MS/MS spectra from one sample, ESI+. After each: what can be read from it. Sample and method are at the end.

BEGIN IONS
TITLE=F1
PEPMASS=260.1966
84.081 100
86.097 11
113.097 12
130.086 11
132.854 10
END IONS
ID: Main product ions: 130.086 C6H12NO2+, 86.097 C5H12N+, 84.081 C5H10N+. C12H26N3O3+; most likely C12H25N3O3 as [M+H]+. No structure assigned. Likely class: Carboxylic acids and derivatives. Retention time: 18.0 min. CE 50.
Ranked candidates for C12H25N3O3 [M+H]+: 6-amino-2-(6-aminohexanoylamino)hexanoic acid, NCCCCCC(=O)NC(CCCCN)C(=O)O (in silico) (7%) | H-Lys-Leu-OH, CC(C)CC(NC(=O)C(N)CCCCN)C(=O)O (3%) | not listed (90%)

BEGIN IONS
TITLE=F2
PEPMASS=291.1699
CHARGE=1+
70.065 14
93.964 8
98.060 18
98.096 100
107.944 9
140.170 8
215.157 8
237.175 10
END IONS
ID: [M+H]+ of C16H22N2O3; a weak lead is ethyl piperidinoacetylaminobenzoate, CCOC(=O)c1ccc(NC(=O)CN2CCCCC2)cc1 or something close to it. Retention time: 18.0 min. CE 50.
Ranked candidates for C16H22N2O3 [M+H]+: ethyl piperidinoacetylaminobenzoate, CCOC(=O)c1ccc(NC(=O)CN2CCCCC2)cc1 (41%) | CN1CCCCC1C(=O)NC(Cc1ccccc1)C(=O)O (5%) | not listed (54%)

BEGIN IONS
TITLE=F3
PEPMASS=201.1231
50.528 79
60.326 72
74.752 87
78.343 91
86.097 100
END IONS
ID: Composition C9H17N2O3+; not identified further. This ion alone may not settle the call. Some main peaks are unassigned, so the spectrum may be mixed. Retention time: 18.0 min. CE 50.

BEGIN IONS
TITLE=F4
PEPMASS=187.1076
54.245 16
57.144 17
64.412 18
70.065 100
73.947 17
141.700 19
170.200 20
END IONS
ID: C8H15N2O3+; most likely C8H14N2O3 as [M+H]+. No structure assigned. Some main peaks are unassigned, so the spectrum may be mixed. Retention time: 18.0 min. CE 50.

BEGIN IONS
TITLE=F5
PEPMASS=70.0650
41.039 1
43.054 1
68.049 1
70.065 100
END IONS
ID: Neutral losses: HCN to 43.054. Fragments: 43.054 C3H7+, 41.039 C3H5+. Composition C4H8N+; not identified further. Retention time: 18.0 min. CE 50.

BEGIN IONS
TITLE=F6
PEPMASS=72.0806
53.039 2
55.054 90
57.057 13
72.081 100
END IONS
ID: Neutral losses: NH3 to 55.054. Composition C4H10N+; not identified further. Possibly formed in the source. Retention time: 18.0 min. CE 50.

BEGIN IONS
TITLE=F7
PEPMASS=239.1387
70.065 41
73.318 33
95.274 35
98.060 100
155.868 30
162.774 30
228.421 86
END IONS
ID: Fragments: 98.060 C5H8NO+, 70.065 C4H8N+. C12H19N2O3+; most likely C12H18N2O3 as [M+H]+. No structure assigned. Some main peaks are unassigned, so the spectrum may be mixed. Retention time: 18.0 min. CE 50.

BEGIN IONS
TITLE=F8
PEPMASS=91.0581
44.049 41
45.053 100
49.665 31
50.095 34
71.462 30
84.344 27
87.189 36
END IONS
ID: Neutral losses: CH2O2 to 45.053. Composition C3H8NO2+; not identified further. The selected precursor is its M+1 isotope peak. Retention time: 18.0 min. CE 50.

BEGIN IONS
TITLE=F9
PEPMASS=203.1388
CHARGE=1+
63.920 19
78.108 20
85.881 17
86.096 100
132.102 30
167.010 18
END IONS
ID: Fragment formulas: 132.102 C6H14NO2+, 86.096 C5H12N+. C9H19N2O3+; most likely C9H18N2O3 as [M+H]+. No structure assigned. Likely class: Carboxylic acids and derivatives. Retention time: 18.0 min. CE 50.
Ranked candidates for C9H18N2O3 [M+H]+: Ala-Ile, CCC(C)C(NC(=O)C(C)N)C(=O)O (27%) | Ala-Leu, CC(C)CC(NC(=O)C(C)N)C(=O)O (13%) | not listed (60%)

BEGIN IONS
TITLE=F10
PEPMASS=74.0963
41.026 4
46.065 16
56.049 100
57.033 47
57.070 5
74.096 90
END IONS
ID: Main product ions: 57.070 C4H9+, 46.065 C2H8N+. C4H12N+; most likely C4H11N as [M+H]+. No structure assigned. The spectrum may be mixed. Retention time: 18.0 min. CE 50.

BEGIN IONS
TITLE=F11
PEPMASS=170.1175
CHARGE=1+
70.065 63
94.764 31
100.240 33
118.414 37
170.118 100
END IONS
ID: Composition C9H16NO2+; not identified further. This scan alone may not settle the call. Retention time: 18.1 min. CE 50.

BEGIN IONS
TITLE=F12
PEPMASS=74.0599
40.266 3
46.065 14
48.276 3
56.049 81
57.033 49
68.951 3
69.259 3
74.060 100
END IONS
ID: Neutral losses: NH3 to 57.033, H2O to 56.049, CO to 46.065. Fragment formulas: 57.033 C3H5O+, 56.049 C3H6N+. C3H8NO+; most likely C3H7NO as [M+H]+. No structure assigned. Retention time: 18.1 min. CE 50.
Ranked candidates for C3H7NO [M+H]+: Aminoacetone, CC(=O)CN (39%) | Propanamide, CCC(N)=O (9%) | 2-aminoprop-2-en-1-ol, C=C(N)CO (3%) | not listed (49%)

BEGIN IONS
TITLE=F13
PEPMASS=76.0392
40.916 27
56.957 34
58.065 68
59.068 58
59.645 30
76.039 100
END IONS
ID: Ion formula probably C2H6NO2+. Some main peaks are unassigned, so the spectrum may be mixed. Retention time: 18.1 min. CE 50.

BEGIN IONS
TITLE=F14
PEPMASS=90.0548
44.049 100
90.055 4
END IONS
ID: Neutral losses: CH2O2 to 44.049. [M+H]+ of C3H7NO2; best candidate, uncertain: Alanine, CC(N)C(=O)O. Retention time: 18.1 min. CE 50.
Ranked candidates for C3H7NO2 [M+H]+: Alanine, CC(N)C(=O)O (51%) | Sarcosine, CNCC(=O)O (13%) | not listed (36%)

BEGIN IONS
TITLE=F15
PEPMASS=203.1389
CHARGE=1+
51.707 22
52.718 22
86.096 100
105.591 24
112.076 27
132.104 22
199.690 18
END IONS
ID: Neutral losses: C3H9NO2 to 112.076. Composition C9H19N2O3+; not identified further. Retention time: 18.1 min. CE 50.
Ranked candidates for C9H18N2O3 [M+H]+: Ala-Leu, CC(C)CC(NC(=O)C(C)N)C(=O)O (37%) | Ala-Ile, CCC(C)C(NC(=O)C(C)N)C(=O)O (5%) | Leu-ala, CC(C)CC(N)C(=O)NC(C)C(=O)O (3%) | not listed (55%)

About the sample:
Source: Escherichia coli
Instrument: Thermo Orbitrap Exploris 240
Dose: 4x MIC
Strain: clinical isolate
Time: 0 h
Material: culture supernatant
Data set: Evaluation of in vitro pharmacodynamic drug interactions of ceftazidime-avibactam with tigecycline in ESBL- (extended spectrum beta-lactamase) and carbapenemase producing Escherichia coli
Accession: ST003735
